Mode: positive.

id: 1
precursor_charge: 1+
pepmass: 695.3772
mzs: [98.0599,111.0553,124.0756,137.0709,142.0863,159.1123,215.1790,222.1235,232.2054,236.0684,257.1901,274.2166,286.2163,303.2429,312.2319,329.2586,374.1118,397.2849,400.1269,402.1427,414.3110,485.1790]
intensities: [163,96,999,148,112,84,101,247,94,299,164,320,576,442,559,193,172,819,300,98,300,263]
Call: By mass alone: 159.1123 C7H15N2O2+, 142.0863 C7H12NO2+, 137.0709 C7H9N2O+, 124.0756 C7H10NO+, 111.0553 C5H7N2O+, 98.0599 C5H8NO+. Observed at 17.2 min.

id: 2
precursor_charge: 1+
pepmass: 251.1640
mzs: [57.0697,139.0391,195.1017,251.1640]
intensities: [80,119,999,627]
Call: Tentatively 3,5-Di-Tert-Butyl-4-Hydroxybenzoic Acid, CC(C)(C)c1cc(C(=O)O)cc(C(C)(C)C)c1O (C15H22O3, [M+H]+). Class: Benzene and substituted derivatives. Observed at 16.7 min.
Fragment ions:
m/z 57.0697 C4H9+ (C11H14O3 lost)
m/z 139.0391 C7H7O3+ (C8H16 lost)
m/z 195.1017 C11H15O3+ (C4H8 lost)
m/z 251.1640 precursor
Ranked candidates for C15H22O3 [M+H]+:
3,5-Di-Tert-Butyl-4-Hydroxybenzoic Acid, CC(C)(C)c1cc(C(=O)O)cc(C(C)(C)C)c1O: 57%
not listed: 43%

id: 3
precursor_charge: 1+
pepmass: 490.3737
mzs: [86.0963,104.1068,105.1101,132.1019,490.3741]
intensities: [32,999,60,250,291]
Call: Likely LDGCC 16:0, CCCCCCCCCCCCCCCC(=O)OCC(O)COC(OCC[N+](C)(C)C)C(=O)[O-] or a close isomer (C26H51NO7, [M+H]+). Observed at 17.8 min.
Fragment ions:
m/z 104.1068 C5H14NO+
m/z 132.1019 C6H14NO2+
m/z 490.3741 precursor
Ranked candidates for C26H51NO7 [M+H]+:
LDGCC 16:0, CCCCCCCCCCCCCCCC(=O)OCC(O)COC(OCC[N+](C)(C)C)C(=O)[O-]: 84%
not listed: 16%

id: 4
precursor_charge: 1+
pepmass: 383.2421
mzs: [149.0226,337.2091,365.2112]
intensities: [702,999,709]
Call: Best ion formula, uncertain: C21H35O6+. A better scan would help confirm this. Observed at 17.8 min.

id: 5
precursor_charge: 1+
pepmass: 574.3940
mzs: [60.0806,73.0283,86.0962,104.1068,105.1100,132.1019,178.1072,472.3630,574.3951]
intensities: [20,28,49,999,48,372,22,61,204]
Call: Best ion formula, uncertain: C30H56NO9+. A better scan would help confirm this. Observed at 18.1 min.
Fragment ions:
m/z 86.0962 C5H12N+
m/z 104.1068 C5H14NO+
m/z 132.1019 C6H14NO2+
m/z 472.3630 C26H50NO6+ (C4H6O3 lost)
m/z 574.3951 precursor

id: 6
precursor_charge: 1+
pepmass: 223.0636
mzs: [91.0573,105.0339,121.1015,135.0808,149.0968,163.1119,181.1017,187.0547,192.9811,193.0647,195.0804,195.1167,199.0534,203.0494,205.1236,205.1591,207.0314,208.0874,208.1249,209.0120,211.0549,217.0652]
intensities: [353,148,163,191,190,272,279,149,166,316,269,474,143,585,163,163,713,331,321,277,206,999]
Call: By mass alone: 135.0808 C9H11O+. Observed at 17.4 min.

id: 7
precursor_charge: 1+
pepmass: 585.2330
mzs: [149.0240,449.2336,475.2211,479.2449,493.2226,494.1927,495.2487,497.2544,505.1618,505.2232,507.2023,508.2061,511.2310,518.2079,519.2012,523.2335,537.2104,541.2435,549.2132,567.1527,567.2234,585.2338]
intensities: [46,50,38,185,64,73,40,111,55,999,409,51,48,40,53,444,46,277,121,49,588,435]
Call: Best ion formula, uncertain: C32H33N4O7+. Observed at 16.6 min.
Fragment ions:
m/z 149.0240 C8H5O3+
m/z 449.2336 C29H29N4O+ (C3H4O6 lost)
m/z 479.2449 C30H31N4O2+ (C2H2O5 lost)
m/z 494.1927 C26H28N3O7+ (C6H5N lost)
m/z 497.2544 C30H33N4O3+ (C2O4 lost)
m/z 507.2023 C30H27N4O4+ (C2H6O3 lost)
m/z 519.2012 C31H27N4O4+ (CH6O3 lost)
m/z 523.2335 C31H31N4O4+ (CH2O3 lost)
m/z 541.2435 C31H33N4O5+ (CO2 lost)
m/z 549.2132 C32H29N4O5+ (2 H2O lost)
m/z 567.2234 C32H31N4O6+ (H2O lost)
m/z 585.2338 precursor

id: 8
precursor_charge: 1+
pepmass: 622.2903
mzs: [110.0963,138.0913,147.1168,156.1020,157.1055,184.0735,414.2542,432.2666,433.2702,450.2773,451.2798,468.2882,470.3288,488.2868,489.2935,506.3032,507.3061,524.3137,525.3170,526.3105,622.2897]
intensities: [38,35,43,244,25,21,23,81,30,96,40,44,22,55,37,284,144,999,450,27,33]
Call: Losses from the precursor: H3PO4 to 524.3137. By mass alone: 156.1020 C8H14NO2+. Observed at 18.1 min.

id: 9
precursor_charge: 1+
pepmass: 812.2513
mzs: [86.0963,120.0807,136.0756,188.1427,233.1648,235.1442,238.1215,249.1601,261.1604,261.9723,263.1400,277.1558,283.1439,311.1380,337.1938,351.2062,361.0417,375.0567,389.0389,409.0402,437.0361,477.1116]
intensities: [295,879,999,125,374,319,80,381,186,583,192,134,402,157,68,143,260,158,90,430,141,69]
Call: By mass alone: 136.0756 C8H10NO+, 120.0807 C8H10N+, 86.0963 C5H12N+. Observed at 16.8 min.

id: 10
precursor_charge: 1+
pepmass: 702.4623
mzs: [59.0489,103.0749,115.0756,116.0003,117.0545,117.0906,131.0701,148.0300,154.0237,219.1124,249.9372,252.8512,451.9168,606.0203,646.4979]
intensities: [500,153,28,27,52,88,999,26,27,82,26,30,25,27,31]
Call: Ion C33H68NO14+, likely [M+NH4]+ of C33H64O14; structure open. Class: Carboxylic acids and derivatives. Observed at 16.5 min.
Fragment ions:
m/z 59.0489 C3H7O+
m/z 103.0749 C5H11O2+
m/z 117.0545 C5H9O3+
m/z 117.0906 C6H13O2+
m/z 131.0701 C6H11O3+

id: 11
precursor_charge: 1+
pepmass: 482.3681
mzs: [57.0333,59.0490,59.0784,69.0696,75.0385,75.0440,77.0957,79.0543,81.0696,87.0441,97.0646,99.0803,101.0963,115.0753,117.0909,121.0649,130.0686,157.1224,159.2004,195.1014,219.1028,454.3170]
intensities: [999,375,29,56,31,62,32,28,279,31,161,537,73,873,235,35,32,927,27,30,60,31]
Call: Ion C24H52NO8+, likely [M+NH4]+ of C24H48O8; structure open. Observed at 16.6 min.
Fragment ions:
m/z 57.0333 C3H5O+
m/z 59.0490 C3H7O+
m/z 69.0696 C5H9+
m/z 75.0440 C3H7O2+
m/z 81.0696 C6H9+
m/z 97.0646 C6H9O+
m/z 99.0803 C6H11O+
m/z 101.0963 C6H13O+
m/z 115.0753 C6H11O2+
m/z 117.0909 C6H13O2+
m/z 157.1224 C9H17O2+
Ranked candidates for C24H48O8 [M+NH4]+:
C=CCOCC(C)OCC(C)OCC(C)OCC(C)OCC(C)OCC(C)OCC(C)O (in silico): 22%
not listed: 78%

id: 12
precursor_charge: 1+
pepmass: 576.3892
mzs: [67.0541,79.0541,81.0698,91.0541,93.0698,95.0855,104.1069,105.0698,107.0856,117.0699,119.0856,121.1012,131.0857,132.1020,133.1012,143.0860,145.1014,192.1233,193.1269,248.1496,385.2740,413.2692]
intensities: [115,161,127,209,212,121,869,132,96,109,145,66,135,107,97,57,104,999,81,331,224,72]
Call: Best ion formula, uncertain: C33H54NO7+. Observed at 17.1 min.
Fragment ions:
m/z 67.0541 C5H7+
m/z 79.0541 C6H7+
m/z 81.0698 C6H9+
m/z 91.0541 C7H7+
m/z 93.0698 C7H9+
m/z 95.0855 C7H11+
m/z 104.1069 C5H14NO+
m/z 105.0698 C8H9+
m/z 107.0856 C8H11+
m/z 117.0699 C9H9+
m/z 119.0856 C9H11+
m/z 121.1012 C9H13+
m/z 131.0857 C10H11+
m/z 132.1020 C6H14NO2+
m/z 133.1012 C10H13+
m/z 143.0860 C11H11+
m/z 145.1014 C11H13+
m/z 192.1233 C8H18NO4+
m/z 248.1496 C11H22NO5+
m/z 385.2740 C25H37O3+ (C8H17NO4 lost)
m/z 413.2692 C26H37O4+ (C7H17NO3 lost)

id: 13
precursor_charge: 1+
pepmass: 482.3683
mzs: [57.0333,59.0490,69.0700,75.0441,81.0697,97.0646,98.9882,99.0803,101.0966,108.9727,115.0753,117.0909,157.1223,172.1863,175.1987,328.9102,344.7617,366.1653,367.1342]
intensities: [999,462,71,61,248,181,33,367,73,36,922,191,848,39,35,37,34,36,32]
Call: Ion C24H52NO8+, likely [M+NH4]+ of C24H48O8; structure open. Class: Organooxygen compounds. Observed at 16.6 min.
Fragment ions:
m/z 57.0333 C3H5O+
m/z 59.0490 C3H7O+
m/z 69.0700 C5H9+
m/z 75.0441 C3H7O2+
m/z 81.0697 C6H9+
m/z 97.0646 C6H9O+
m/z 99.0803 C6H11O+
m/z 101.0966 C6H13O+
m/z 115.0753 C6H11O2+
m/z 117.0909 C6H13O2+
m/z 157.1223 C9H17O2+
Ranked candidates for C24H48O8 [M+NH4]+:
C=CCOCC(C)OCC(C)OCC(C)OCC(C)OCC(C)OCC(C)OCC(C)O (in silico): 22%
not listed: 78%

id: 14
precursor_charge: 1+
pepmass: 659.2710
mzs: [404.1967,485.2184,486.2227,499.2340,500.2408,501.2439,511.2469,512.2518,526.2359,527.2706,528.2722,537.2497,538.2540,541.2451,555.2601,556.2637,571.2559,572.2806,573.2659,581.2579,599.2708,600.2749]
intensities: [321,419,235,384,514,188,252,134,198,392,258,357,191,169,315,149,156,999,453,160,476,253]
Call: Ion C35H39N4O9+, likely [M+H]+ of C35H38N4O9; structure open. A better scan would help confirm this. Observed at 16.5 min.
Fragment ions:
m/z 404.1967 C24H26N3O3+
m/z 485.2184 C28H29N4O4+ (C7H10O5 lost)
m/z 486.2227 C25H32N3O7+ (C10H7NO2 lost)
m/z 499.2340 C29H31N4O4+ (C6H8O5 lost)
m/z 511.2469 C33H35O5+ (C2H4N4O4 lost)
m/z 528.2722 C31H36N4O4+•
m/z 538.2540 C29H36N3O7+ (C6H3NO2 lost)
m/z 541.2451 C31H33N4O5+ (C4H6O4 lost)
m/z 571.2559 C32H35N4O6+ (C3H4O3 lost)

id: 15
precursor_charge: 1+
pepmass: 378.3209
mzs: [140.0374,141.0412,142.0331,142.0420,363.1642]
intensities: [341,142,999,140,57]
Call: Best ion formula, uncertain: C20H44NO5+. A better scan would help confirm this. Observed at 18.0 min.

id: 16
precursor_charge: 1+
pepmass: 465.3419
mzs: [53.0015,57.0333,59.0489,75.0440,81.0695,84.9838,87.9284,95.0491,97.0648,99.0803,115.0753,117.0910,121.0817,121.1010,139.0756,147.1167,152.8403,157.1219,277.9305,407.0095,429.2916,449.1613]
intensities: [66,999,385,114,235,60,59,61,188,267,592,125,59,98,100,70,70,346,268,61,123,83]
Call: Ion C24H49O8+, likely [M+H]+ of C24H48O8; structure open. Class: Organooxygen compounds. Observed at 16.8 min.
Fragment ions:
m/z 53.0015 C3HO+
m/z 57.0333 C3H5O+
m/z 59.0489 C3H7O+
m/z 75.0440 C3H7O2+
m/z 81.0695 C6H9+
m/z 95.0491 C6H7O+
m/z 97.0648 C6H9O+
m/z 99.0803 C6H11O+
m/z 115.0753 C6H11O2+
m/z 117.0910 C6H13O2+
m/z 121.1010 C9H13+
m/z 139.0756 C8H11O2+
m/z 147.1167 C11H15+
m/z 157.1219 C9H17O2+
Ranked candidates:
C=CCOCC(C)OCC(C)OCC(C)OCC(C)OCC(C)OCC(C)OCC(C)O as [M+H]+ (in silico): 16%
PPG (8), CC(O)COC(C)COC(C)COC(C)COC(C)COC(C)COC(C)COC(C)CO as [M+H-H2O]+: 10%
not listed: 74%

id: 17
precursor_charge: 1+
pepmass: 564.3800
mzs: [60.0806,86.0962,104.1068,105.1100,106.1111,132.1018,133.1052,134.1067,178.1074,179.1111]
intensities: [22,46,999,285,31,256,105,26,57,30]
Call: By mass alone: 132.1018 C6H14NO2+, 104.1068 C5H14NO+. Observed at 17.0 min.

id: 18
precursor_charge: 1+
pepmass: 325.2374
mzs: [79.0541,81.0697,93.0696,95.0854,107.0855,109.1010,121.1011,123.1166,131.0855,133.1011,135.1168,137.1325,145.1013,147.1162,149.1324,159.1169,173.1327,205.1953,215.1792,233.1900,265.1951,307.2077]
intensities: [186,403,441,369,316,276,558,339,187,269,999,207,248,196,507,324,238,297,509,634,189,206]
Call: Likely the lipid MG 16:3 (C19H32O4, [M+H]+). Observed at 16.2 min.
Fragment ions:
m/z 79.0541 C6H7+
m/z 81.0697 C6H9+
m/z 93.0696 C7H9+
m/z 95.0854 C7H11+
m/z 107.0855 C8H11+
m/z 109.1010 C8H13+
m/z 121.1011 C9H13+
m/z 123.1166 C9H15+
m/z 131.0855 C10H11+ (C9H22O4 lost)
m/z 133.1011 C10H13+ (C9H20O4 lost)
m/z 135.1168 C10H15+ (C9H18O4 lost)
m/z 137.1325 C10H17+ (C9H16O4 lost)
m/z 145.1013 C11H13+ (C8H20O4 lost)
m/z 147.1162 C11H15+ (C8H18O4 lost)
m/z 149.1324 C11H17+ (C8H16O4 lost)
m/z 159.1169 C12H15+ (C7H18O4 lost)
m/z 173.1327 C13H17+ (C6H16O4 lost)
m/z 205.1953 C15H25+ (C4H8O4 lost)
m/z 215.1792 C16H23+ (C3H10O4 lost)
m/z 233.1900 C16H25O+ (C3H8O3 lost)

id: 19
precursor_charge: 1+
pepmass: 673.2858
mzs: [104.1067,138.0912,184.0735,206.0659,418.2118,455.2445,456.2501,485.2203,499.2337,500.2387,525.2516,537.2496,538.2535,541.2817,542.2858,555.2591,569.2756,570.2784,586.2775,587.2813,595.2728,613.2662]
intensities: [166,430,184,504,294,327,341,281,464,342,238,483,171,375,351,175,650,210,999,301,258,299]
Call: Ion C36H41N4O9+, likely [M+H]+ of C36H40N4O9; structure open. Observed at 18.0 min.
Fragment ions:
m/z 104.1067 C5H14NO+
m/z 138.0912 C8H12NO+
m/z 206.0659 C7H12NO6+
m/z 418.2118 C25H28N3O3+
m/z 455.2445 C28H31N4O2+
m/z 485.2203 C30H31NO5+•
m/z 500.2387 C26H34N3O7+ (C10H7NO2 lost)
m/z 525.2516 C33H35NO5+•
m/z 541.2817 C32H37N4O4+ (C4H4O5 lost)
m/z 613.2662 C34H37N4O7+ (C2H4O2 lost)

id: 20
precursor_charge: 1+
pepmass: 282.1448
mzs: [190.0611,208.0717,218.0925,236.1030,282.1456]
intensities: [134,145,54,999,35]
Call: Tentatively CCOC(=O)C(=CNc1cc(C)nn1C)C(=O)OCC (C13H19N3O4, [M+H]+). Observed at 17.3 min.
Fragment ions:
m/z 208.0717 C9H10N3O3+ (C4H10O lost)
m/z 218.0925 C11H12N3O2+ (C2H8O2 lost)
m/z 236.1030 C11H14N3O3+ (C2H6O lost)
m/z 282.1456 precursor
Ranked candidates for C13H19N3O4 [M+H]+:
CCOC(=O)C(=CNc1cc(C)nn1C)C(=O)OCC: 52%
CCOC(=O)C(=CNc1ccnn1CC)C(=O)OCC: 6%
CCOC(=O)Nc1cc(NC(=O)OCC)c(C)nc1C: 5%
not listed: 37%

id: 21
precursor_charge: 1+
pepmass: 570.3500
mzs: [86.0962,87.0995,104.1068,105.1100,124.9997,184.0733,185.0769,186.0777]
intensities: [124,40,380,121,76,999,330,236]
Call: By mass alone: 104.1068 C5H14NO+, 86.0962 C5H12N+. Observed at 17.9 min.

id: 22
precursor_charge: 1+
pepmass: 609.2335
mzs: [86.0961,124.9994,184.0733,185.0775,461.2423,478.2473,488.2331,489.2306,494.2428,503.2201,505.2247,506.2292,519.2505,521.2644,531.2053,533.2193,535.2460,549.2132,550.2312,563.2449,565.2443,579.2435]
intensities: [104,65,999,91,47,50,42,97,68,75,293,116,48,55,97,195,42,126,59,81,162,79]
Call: Losses from the precursor: CO2 to 565.2443, C2H4O2 to 549.2132. By mass alone: 86.0961 C5H12N+. Observed at 18.2 min.

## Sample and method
Source given for the study: environmental samples
MS platform: Q Exactive
Preparation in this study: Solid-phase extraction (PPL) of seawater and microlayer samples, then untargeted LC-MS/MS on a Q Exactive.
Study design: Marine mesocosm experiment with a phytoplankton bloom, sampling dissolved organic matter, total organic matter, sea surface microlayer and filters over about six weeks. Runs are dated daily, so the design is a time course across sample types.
Material: total organic matter
Setting: seaspray mesocosm
Extract: solid-phase extraction (PPL)
Dataset: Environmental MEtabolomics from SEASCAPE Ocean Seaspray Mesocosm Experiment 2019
